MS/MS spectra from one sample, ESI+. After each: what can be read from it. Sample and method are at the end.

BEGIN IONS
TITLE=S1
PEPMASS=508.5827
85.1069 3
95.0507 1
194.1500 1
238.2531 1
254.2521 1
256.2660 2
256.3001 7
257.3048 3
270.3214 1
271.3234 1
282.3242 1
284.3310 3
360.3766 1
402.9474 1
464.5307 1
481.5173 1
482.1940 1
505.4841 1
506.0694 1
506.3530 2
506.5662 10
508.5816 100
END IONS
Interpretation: Best ion formula, uncertain: C35H74N+. Retention time: 6.3 min.

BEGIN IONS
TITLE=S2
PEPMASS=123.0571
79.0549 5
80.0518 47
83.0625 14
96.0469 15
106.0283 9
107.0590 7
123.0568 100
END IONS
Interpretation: Precursor loses HCN to 96.0469, HNCO to 80.0518. Fragments with one fitting formula: 83.0625 C4H7N2+, 79.0549 C6H7+. No formula scored well. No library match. Retention time: 7.0 min.

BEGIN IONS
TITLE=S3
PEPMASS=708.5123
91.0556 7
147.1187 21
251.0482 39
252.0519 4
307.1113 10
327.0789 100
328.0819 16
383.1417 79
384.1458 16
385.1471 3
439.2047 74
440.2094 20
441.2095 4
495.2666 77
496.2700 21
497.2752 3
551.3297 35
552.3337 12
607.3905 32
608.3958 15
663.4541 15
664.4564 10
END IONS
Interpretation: Fragments with one fitting formula: 147.1187 C11H15+, 91.0556 C7H7+. Formula candidates: C37H75NO9P+, score 0.09. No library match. Retention time: 7.0 min.

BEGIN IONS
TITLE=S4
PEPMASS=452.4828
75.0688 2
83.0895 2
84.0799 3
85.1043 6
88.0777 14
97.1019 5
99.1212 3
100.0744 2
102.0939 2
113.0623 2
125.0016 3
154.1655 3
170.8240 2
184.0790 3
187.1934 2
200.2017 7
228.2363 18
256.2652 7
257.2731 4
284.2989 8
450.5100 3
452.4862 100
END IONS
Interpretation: Best ion formula, uncertain: C30H62NO+. Retention time: 6.5 min.
Peaks: 88.0777 C4H10NO+; 97.1019 C7H13+; 200.2017 C12H26NO+; 228.2363 C14H30NO+; 256.2652 C16H34NO+; 284.2989 C18H38NO+; 452.4862 C30H62NO+ precursor
Chance of each structure for C30H61NO [M+H]+: N-tetradecylhexadecanamide, CCCCCCCCCCCCCCCC(=O)NCCCCCCCCCCCCCC 0.20; N-hexadecyltetradecanamide, CCCCCCCCCCCCCCCCNC(=O)CCCCCCCCCCCCC 0.15; N-dodecyloctadecanamide, CCCCCCCCCCCCCCCCCC(=O)NCCCCCCCCCCCC 0.14; N-octadecyldodecanamide, CCCCCCCCCCCCCCCCCCNC(=O)CCCCCCCCCCC 0.14; other 0.37

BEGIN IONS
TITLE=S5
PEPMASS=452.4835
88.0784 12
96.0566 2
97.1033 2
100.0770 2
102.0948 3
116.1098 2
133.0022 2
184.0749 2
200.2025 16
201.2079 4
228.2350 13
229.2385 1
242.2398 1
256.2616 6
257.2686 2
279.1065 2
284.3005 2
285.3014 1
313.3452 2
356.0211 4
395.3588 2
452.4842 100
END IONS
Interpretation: Best ion formula, uncertain: C30H62NO+. Retention time: 6.6 min.

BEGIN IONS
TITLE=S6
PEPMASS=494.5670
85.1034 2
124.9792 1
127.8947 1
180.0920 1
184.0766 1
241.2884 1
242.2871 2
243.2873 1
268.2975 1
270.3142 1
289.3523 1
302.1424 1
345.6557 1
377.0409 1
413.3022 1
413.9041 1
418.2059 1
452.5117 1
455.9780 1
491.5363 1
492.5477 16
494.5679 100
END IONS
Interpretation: Best ion formula, uncertain: C34H72N+. A better scan would help confirm this. Retention time: 6.2 min.

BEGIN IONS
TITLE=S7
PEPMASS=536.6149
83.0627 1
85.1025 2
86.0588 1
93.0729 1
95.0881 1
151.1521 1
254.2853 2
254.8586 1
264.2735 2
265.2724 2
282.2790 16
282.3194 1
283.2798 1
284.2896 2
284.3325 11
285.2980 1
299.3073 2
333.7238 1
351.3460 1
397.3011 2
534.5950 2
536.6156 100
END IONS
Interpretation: Best ion formula, uncertain: C37H78N+. A better scan would help confirm this. Retention time: 6.8 min.

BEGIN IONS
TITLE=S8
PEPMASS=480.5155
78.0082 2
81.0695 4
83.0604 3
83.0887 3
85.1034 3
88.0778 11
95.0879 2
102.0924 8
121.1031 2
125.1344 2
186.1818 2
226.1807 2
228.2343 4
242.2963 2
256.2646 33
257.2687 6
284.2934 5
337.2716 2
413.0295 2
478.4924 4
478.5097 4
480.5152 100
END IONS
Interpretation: Likely formula C32H65NO ([M+H]+, ion C32H66NO+). Class: Fatty Acyls. Retention time: 6.8 min.
Peaks: 81.0695 C6H9+; 85.1034 C6H13+; 88.0778 C4H10NO+; 102.0924 C5H12NO+; 121.1031 C9H13+; 125.1344 C9H17+; 228.2343 C14H30NO+; 256.2646 C16H34NO+
Chance of each structure for C32H65NO [M+H]+: N-hexadecylhexadecanamide, CCCCCCCCCCCCCCCCNC(=O)CCCCCCCCCCCCCCC 0.30; N-octadecyltetradecanamide, CCCCCCCCCCCCCCCCCCNC(=O)CCCCCCCCCCCCC 0.29; N-tetradecyloctadecanamide, CCCCCCCCCCCCCCCCCC(=O)NCCCCCCCCCCCCCC 0.03; other 0.38

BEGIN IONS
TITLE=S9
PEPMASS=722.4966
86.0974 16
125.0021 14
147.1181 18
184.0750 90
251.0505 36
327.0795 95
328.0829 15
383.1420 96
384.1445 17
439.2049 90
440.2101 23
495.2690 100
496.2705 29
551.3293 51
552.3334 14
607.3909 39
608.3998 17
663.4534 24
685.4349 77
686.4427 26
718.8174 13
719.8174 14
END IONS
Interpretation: Best ion formula, uncertain: C37H73NO10P+. A better scan would help confirm this. Retention time: 7.0 min.

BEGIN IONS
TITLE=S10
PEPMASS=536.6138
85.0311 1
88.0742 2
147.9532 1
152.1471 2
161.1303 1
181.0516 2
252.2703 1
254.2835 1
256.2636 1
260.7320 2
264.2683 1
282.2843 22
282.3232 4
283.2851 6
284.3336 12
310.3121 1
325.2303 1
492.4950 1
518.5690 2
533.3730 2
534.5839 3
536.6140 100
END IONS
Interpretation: Best ion formula, uncertain: C37H78N+. A better scan would help confirm this. Retention time: 6.8 min.

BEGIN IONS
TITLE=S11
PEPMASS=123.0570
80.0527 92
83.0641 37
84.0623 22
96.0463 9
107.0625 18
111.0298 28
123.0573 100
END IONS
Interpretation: Precursor loses HNCO to 80.0527. Fragments with one fitting formula: 96.0463 C5H6NO+. No formula scored well. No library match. Retention time: 6.9 min.

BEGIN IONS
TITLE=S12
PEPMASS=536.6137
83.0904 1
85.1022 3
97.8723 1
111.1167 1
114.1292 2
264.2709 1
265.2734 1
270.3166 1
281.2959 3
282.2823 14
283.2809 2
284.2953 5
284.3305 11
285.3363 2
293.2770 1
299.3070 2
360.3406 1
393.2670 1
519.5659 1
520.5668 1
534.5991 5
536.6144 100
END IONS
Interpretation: Best ion formula, uncertain: C37H78N+. Retention time: 6.8 min.

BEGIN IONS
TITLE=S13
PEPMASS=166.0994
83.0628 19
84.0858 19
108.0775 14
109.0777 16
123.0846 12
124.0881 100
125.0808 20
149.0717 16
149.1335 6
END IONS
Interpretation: Best ion formula, uncertain: C8H12N3O+. A better scan would help confirm this. Retention time: 6.8 min.
Peaks: 109.0777 C6H9N2+ loss of C2H3NO; 124.0881 C6H10N3+ loss of C2H2O; 149.0717 C8H9N2O+ loss of NH3

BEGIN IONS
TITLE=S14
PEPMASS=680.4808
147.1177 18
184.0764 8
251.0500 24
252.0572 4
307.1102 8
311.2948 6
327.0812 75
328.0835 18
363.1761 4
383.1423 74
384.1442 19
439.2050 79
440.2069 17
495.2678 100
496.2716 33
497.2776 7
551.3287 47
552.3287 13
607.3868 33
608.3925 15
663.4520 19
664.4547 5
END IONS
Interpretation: Likely Tris(2,4-di-tert-butylphenyl)phosphate, CC(C)(C)c1ccc(OP(=O)(Oc2ccc(C(C)(C)C)cc2C(C)(C)C)Oc2ccc(C(C)(C)C)cc2C(C)(C)C)c(C(C)(C)C)c1 (C42H63O4P, [M+NH4]+). Class: Organic phosphoric acids and derivatives. Retention time: 7.0 min.
Peaks: 147.1177 C11H15+; 307.1102 C16H20O4P+; 383.1423 C22H24O4P+; 439.2050 C26H32O4P+; 495.2678 C30H40O4P+; 551.3287 C34H48O4P+; 552.3287 C33H47NO4P+
Chance of each structure for C42H63O4P [M+NH4]+: Tris(2,4-di-tert-butylphenyl)phosphate, CC(C)(C)c1ccc(OP(=O)(Oc2ccc(C(C)(C)C)cc2C(C)(C)C)Oc2ccc(C(C)(C)C)cc2C(C)(C)C)c(C(C)(C)C)c1 0.71; other 0.29

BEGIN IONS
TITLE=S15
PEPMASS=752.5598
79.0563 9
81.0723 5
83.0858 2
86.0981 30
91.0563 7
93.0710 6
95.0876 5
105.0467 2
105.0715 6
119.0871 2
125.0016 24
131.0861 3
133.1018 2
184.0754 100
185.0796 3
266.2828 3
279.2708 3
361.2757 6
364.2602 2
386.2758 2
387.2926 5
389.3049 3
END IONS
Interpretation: Best ion formula, uncertain: C43H79NO7P+. Class: Glycerophospholipids. A better scan would help confirm this. Retention time: 6.5 min.
Peaks: 79.0563 C6H7+; 86.0981 C5H12N+; 91.0563 C7H7+; 93.0710 C7H9+; 95.0876 C7H11+; 105.0715 C8H9+; 184.0754 C5H15NO4P+; 361.2757 C23H37O3+; 387.2926 C25H39O3+

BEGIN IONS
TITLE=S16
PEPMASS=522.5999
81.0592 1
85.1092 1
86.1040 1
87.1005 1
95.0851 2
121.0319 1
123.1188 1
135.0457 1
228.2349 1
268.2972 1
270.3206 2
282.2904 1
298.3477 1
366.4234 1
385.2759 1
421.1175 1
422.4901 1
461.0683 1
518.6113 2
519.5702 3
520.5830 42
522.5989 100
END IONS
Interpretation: Composition C36H76N+; not identified further. A better scan would help confirm this. Retention time: 6.5 min.

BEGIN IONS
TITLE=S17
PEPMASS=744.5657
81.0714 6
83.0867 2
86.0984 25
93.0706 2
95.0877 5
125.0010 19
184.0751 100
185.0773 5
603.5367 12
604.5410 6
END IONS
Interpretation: Fragments with one fitting formula: 95.0877 C7H11+, 86.0984 C5H12N+, 81.0714 C6H9+. No formula scored well. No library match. Retention time: 6.7 min.

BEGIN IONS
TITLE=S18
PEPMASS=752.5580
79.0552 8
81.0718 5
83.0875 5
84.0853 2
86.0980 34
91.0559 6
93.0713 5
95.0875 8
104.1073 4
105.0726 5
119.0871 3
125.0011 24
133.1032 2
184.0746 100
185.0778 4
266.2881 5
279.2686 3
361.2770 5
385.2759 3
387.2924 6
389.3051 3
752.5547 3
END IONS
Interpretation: Composition C43H79NO7P+; not identified further. Class: Glycerophospholipids. A better scan would help confirm this. Retention time: 6.5 min.
Peaks: 79.0552 C6H7+; 81.0718 C6H9+; 83.0875 C6H11+; 86.0980 C5H12N+; 91.0559 C7H7+; 93.0713 C7H9+; 95.0875 C7H11+; 184.0746 C5H15NO4P+; 266.2881 C18H36N+; 361.2770 C23H37O3+; 387.2924 C25H39O3+

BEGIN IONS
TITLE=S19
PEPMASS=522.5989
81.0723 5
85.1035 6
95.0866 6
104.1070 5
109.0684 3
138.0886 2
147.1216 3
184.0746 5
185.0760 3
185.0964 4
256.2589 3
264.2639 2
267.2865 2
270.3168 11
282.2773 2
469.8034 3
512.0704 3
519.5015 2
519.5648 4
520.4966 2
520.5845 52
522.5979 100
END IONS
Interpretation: Best ion formula, uncertain: C36H76N+. Retention time: 6.4 min.

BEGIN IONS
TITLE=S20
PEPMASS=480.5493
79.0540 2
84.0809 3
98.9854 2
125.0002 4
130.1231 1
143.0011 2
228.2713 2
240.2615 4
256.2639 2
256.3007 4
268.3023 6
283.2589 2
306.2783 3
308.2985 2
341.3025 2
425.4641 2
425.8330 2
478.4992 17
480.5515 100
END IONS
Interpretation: Best ion formula, uncertain: C33H70N+. A better scan would help confirm this. Retention time: 6.8 min.

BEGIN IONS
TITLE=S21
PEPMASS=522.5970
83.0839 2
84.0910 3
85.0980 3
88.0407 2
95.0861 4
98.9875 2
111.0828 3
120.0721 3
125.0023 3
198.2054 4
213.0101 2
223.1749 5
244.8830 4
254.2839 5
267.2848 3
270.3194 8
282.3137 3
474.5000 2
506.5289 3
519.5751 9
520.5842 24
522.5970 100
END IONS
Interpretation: Best ion formula, uncertain: C36H76N+. Retention time: 6.3 min.

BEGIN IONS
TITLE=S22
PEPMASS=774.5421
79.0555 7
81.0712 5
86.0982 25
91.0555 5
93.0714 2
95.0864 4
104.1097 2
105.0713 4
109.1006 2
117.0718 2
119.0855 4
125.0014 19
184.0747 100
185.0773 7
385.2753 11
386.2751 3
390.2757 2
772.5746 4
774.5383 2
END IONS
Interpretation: Composition C45H77NO7P+; not identified further. Class: Glycerophospholipids. A better scan would help confirm this. Retention time: 5.9 min.
Peaks: 79.0555 C6H7+; 81.0712 C6H9+; 86.0982 C5H12N+; 91.0555 C7H7+; 105.0713 C8H9+; 184.0747 C5H15NO4P+

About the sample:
Source: Mus musculus
Mass spectrometer: maXis
Material: heart tissue
Health: uninfected control
Project: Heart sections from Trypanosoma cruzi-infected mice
